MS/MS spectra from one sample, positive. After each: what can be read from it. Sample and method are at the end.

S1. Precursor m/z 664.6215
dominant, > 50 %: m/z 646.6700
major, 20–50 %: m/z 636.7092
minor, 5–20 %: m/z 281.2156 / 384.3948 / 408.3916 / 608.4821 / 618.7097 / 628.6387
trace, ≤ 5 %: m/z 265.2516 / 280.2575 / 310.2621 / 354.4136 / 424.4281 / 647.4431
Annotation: Composition C42H82NO4+; not identified further. A better scan would help confirm this. Much of the strong signal is not assigned to this ion. tR 25.0 min.

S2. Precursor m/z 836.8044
dominant, > 50 %: m/z 262.2521 [C18H32N+] / 284.2940 [C18H38NO+] / 800.7835 [C53H102NO3+ (2 H2O lost)] / 818.7941 [C53H104NO4+ (H2O lost)]
major, 20–50 %: m/z 266.2834 [C18H36N+] / 782.7726 [C53H100NO2+ (3 H2O lost)]
minor, 5–20 %: m/z 95.0849 [C7H11+] / 109.1005 [C8H13+] / 121.1009 [C9H13+] / 135.1165 [C10H15+] / 302.3041 [C18H40NO2+] / 312.3253 [C20H42NO+] / 506.5283 [C34H68NO+] / 569.4556
Annotation: Probably Cer 53:1;O4, C53H105NO5, as [M+H]+. (p = 0.86). tR 25.0 min.

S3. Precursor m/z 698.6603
dominant, > 50 %: m/z 680.6527 [C43H86NO4+ (H2O lost)]
major, 20–50 %: m/z 296.2938 [C19H38NO+] / 662.6425 [C43H84NO3+ (2 H2O lost)]
minor, 5–20 %: m/z 278.2834 [C19H36N+] / 282.2787 [C18H36NO+] / 300.2892 [C18H38NO2+] / 311.2935 [C20H39O2+] / 312.2970 / 314.3047 [C19H40NO2+] / 644.6322 [C43H82NO2+ (3 H2O lost)]
trace, ≤ 5 %: m/z 264.2684 [C18H34N+] / 380.3874 / 384.3822 / 398.3985
Annotation: Tentatively the lipid Cer 43:0;O4 (C43H87NO5, [M+H]+). (p = 0.68). tR 25.0 min.

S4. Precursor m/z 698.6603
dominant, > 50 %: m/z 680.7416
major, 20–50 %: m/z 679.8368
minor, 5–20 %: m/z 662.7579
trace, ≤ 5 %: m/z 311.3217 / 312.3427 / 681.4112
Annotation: Likely inorganic or metal-containing ion. (p = 0.65). tR 25.0 min.

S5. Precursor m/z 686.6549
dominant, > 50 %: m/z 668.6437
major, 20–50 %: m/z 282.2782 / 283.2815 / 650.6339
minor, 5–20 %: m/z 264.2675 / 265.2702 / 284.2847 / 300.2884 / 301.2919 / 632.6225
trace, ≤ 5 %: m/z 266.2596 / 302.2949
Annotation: Tentative composition C42H86NO5+. What was isolated is the M+2 isotope of that ion. tR 25.1 min.

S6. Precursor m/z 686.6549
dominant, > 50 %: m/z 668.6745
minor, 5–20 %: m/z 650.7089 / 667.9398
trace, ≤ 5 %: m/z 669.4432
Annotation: Composition C42H86NO5+; not identified further. What was isolated is the M+2 isotope of that ion. tR 25.1 min.

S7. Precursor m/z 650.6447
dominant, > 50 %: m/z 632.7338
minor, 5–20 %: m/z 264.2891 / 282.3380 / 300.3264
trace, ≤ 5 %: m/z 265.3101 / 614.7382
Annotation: Composition C42H84NO3+; not identified further. A better scan would help confirm this. tR 25.1 min.

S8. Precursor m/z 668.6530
dominant, > 50 %: m/z 282.2784 [C18H36NO+] / 300.2889 [C18H38NO2+] / 650.6431 [C42H84NO3+ (H2O lost)]
major, 20–50 %: m/z 264.2679 [C18H34N+] / 318.2993 [C18H40NO3+] / 368.3878 [C24H50NO+] / 632.6331 [C42H82NO2+ (2 H2O lost)] / 651.6470
minor, 5–20 %: m/z 252.2681 [C17H34N+] / 265.2525 [C18H33O+] / 283.2818 / 301.2925 / 633.6364
trace, ≤ 5 %: m/z 668.6501 [C42H86NO4+ precursor]
Annotation: Probably Cer 42:0;O3, C42H85NO4, as [M+H]+. (p = 0.71). tR 25.1 min.

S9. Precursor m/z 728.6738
dominant, > 50 %: m/z 282.2784 [C18H36NO+] / 310.3096 [C20H40NO+] / 692.6537 [C44H86NO4+ (2 H2O lost)] / 710.6638 [C44H88NO5+ (H2O lost)]
major, 20–50 %: m/z 264.2678 [C18H34N+] / 265.2518 [C18H33O+] / 292.2992 [C20H38N+] / 293.2833 [C20H37O+] / 300.2889 [C18H38NO2+] / 328.3201 [C20H42NO2+] / 674.6429 [C44H84NO3+ (3 H2O lost)]
minor, 5–20 %: m/z 95.0850 [C7H11+] / 252.2679 [C17H34N+] / 280.2987 [C19H38N+]
Annotation: Tentatively the lipid Cer 44:0;O5 (C44H89NO6, [M+H]+). (p = 0.56). tR 25.1 min.

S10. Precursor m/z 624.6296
dominant, > 50 %: m/z 606.6157 [C40H80NO2+ (H2O lost)]
major, 20–50 %: m/z 284.2940 [C18H38NO+] / 300.3250 [C19H42NO+] / 356.3877 [C23H50NO+]
minor, 5–20 %: m/z 266.2835 [C18H36N+] / 312.3249 [C20H42NO+] / 340.3563 [C22H46NO+] / 588.6051 [C40H78NO+ (2 H2O lost)]
trace, ≤ 5 %: m/z 97.1006 / 256.2627 / 302.3049 [C18H40NO2+] / 368.3874
Annotation: Ion C40H82NO3+, likely [M+H]+ of C40H81NO3; structure open. A better scan would help confirm this. (p = 0.85). tR 25.1 min.

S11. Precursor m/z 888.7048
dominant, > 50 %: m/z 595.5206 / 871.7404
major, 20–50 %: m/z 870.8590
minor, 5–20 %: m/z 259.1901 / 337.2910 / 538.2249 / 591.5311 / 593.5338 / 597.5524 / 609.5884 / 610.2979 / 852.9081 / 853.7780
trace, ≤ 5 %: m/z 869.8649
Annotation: Tentative composition C57H94NO6+. tR 25.1 min.

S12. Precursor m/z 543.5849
dominant, > 50 %: m/z 95.0849 [C7H11+] / 97.1005 [C7H13+] / 109.1007 [C8H13+] / 111.1163 [C8H15+] / 123.1163 [C9H15+] / 543.5853 [C39H75+ precursor]
major, 20–50 %: m/z 125.1320 [C9H17+] / 137.1320 [C10H17+]
minor, 5–20 %: m/z 151.1475 [C11H19+] / 165.1633 [C12H21+] / 319.3350 [C23H43+] / 333.3509 [C24H45+]
trace, ≤ 5 %: m/z 179.1794 / 263.2724 [C19H35+]
Annotation: Tentative composition C39H75+. (p = 0.82). tR 25.2 min.

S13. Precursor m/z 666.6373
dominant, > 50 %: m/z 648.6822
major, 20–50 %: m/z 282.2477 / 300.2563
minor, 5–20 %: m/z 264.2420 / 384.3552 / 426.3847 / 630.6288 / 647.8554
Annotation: Tentative composition C42H84NO4+. Much of the strong signal is not assigned to this ion. tR 25.2 min.

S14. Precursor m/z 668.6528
dominant, > 50 %: m/z 282.2784 [C18H36NO+] / 300.2888 [C18H38NO2+] / 650.6428 [C42H84NO3+ (H2O lost)]
major, 20–50 %: m/z 264.2678 [C18H34N+] / 318.2991 [C18H40NO3+] / 632.6326 [C42H82NO2+ (2 H2O lost)]
minor, 5–20 %: m/z 252.2680 [C17H34N+] / 265.2518 [C18H33O+] / 368.3878 [C24H50NO+] / 668.6483 [C42H86NO4+ precursor]
Annotation: Probably Cer 42:0;O3, C42H85NO4, as [M+H]+. (p = 0.73). tR 25.2 min.

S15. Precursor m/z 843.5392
dominant, > 50 %: m/z 503.2429 [C32H31N4O2+] / 565.2430 [C33H33N4O5+]
minor, 5–20 %: m/z 521.2534 [C32H33N4O3+]
trace, ≤ 5 %: m/z 564.2343
Annotation: Tentative composition C53H71N4O5+. (p = 0.54). tR 25.2 min.

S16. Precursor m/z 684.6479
dominant, > 50 %: m/z 282.2781 [C18H36NO+] / 666.6373 [C42H84NO4+ (H2O lost)]
major, 20–50 %: m/z 264.2675 [C18H34N+] / 300.2884 [C18H38NO2+] / 648.6262 [C42H82NO3+ (2 H2O lost)]
minor, 5–20 %: m/z 252.2678 [C17H34N+] / 265.2517 [C18H33O+] / 384.3828 [C24H50NO2+] / 630.6149 [C42H80NO2+ (3 H2O lost)]
trace, ≤ 5 %: m/z 283.2816 / 318.2992 [C18H40NO3+]
Annotation: Tentatively the lipid Cer 42:0;O4 (C42H85NO5, [M+H]+). (p = 0.52). tR 25.3 min.

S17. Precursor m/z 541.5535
dominant, > 50 %: m/z 93.0540 [C3H9O3+] / 541.5469
major, 20–50 %: m/z 97.1007 [C7H13+]
minor, 5–20 %: m/z 109.1010 [C8H13+] / 111.1163 [C8H15+] / 123.1166 [C9H15+] / 522.5861
trace, ≤ 5 %: m/z 95.0843 [C7H11+] / 121.1000 [C9H13+] / 125.1330 [C9H17+] / 177.1655 / 195.8605 / 489.2709 / 523.5314
Annotation: Tentatively the lipid MG O-32:0 (C35H72O3, [M+H]+). A better scan would help confirm this. (p = 0.57). tR 25.3 min.

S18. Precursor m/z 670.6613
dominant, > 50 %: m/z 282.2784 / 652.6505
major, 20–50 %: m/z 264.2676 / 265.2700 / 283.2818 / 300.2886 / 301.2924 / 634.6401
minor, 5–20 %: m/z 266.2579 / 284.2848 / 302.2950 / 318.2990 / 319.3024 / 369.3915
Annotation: Losses from the precursor: H2O to 652.6505, 2 H2O to 634.6401. tR 25.3 min.

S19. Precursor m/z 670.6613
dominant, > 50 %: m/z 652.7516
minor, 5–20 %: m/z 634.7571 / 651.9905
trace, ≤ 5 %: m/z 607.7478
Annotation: Likely inorganic or metal-containing ion. (p = 0.65). tR 25.3 min.

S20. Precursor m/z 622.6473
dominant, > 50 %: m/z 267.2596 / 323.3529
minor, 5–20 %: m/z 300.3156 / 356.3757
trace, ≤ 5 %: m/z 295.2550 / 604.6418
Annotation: Tentative composition C41H84NO2+. A better scan would help confirm this. (p = 0.69). tR 25.3 min.

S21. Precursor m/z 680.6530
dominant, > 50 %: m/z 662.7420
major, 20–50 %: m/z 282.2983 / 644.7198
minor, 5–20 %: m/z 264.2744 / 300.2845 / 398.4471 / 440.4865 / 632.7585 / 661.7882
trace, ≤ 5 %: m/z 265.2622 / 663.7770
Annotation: Tentative composition C43H86NO4+. Much of the strong signal is not assigned to this ion. tR 25.3 min.

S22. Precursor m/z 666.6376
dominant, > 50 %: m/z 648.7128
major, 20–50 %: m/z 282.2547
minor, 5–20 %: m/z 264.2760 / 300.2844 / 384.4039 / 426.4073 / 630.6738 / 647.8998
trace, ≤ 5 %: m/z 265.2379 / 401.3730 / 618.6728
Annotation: Tentative composition C42H84NO4+. A better scan would help confirm this. Much of the strong signal is not assigned to this ion. tR 25.4 min.

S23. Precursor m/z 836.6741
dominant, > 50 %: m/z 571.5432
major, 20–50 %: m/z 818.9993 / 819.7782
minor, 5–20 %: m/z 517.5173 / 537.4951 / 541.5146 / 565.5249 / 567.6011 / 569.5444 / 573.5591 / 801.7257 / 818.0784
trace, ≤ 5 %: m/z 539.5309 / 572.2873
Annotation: Tentative composition C53H90NO6+. tR 25.4 min.

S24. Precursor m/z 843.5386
dominant, > 50 %: m/z 503.2430 [C32H31N4O2+] / 565.2431 [C33H33N4O5+]
minor, 5–20 %: m/z 521.2535 [C32H33N4O3+] / 577.3865
trace, ≤ 5 %: m/z 179.0699 [C10H11O3+]
Annotation: Tentative composition C53H71N4O5+. (p = 0.54). tR 25.4 min.

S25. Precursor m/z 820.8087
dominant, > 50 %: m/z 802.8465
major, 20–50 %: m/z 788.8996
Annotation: Composition C53H106NO4+; not identified further. A better scan would help confirm this. Much of the strong signal is not assigned to this ion. tR 25.4 min.

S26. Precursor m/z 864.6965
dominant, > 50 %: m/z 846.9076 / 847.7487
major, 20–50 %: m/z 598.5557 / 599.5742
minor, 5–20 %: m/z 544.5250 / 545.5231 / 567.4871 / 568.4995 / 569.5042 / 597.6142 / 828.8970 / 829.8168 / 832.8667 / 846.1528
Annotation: Tentative composition C55H92NO6+. What was isolated is the M+2 isotope of that ion. tR 25.4 min.

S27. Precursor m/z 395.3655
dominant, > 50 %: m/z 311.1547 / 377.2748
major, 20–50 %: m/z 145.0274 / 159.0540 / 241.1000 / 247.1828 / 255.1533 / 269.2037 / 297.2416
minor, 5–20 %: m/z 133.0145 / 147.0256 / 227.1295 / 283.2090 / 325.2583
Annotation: Tentative composition C29H47+. A better scan would help confirm this. Much of the strong signal is not assigned to this ion. tR 25.5 min.

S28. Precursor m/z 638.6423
dominant, > 50 %: m/z 620.6324 [C41H82NO2+ (H2O lost)]
minor, 5–20 %: m/z 266.2834 [C18H36N+] / 284.2940 [C18H38NO+] / 354.3721 [C23H48NO+] / 602.6233 [C41H80NO+ (2 H2O lost)]
trace, ≤ 5 %: m/z 270.2782 / 302.3046 / 326.3408 / 336.3611
Annotation: Probably Cer 41:0;O2, C41H83NO3, as [M+H]+. (p = 0.81). tR 25.5 min.

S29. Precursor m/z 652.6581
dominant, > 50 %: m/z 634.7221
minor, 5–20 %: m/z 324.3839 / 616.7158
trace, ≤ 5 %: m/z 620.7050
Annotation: Tentative composition C42H86NO3+. A better scan would help confirm this. Much of the strong signal is not assigned to this ion. tR 25.5 min.

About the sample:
Source given for the study: soil microbial community
MS platform: LTQ Orbitrap Velos Pro
Time: 0 min after wet-up
Method: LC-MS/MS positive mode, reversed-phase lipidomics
Material: arid grassland soil
Treatment: dry soil, no rewetting
Data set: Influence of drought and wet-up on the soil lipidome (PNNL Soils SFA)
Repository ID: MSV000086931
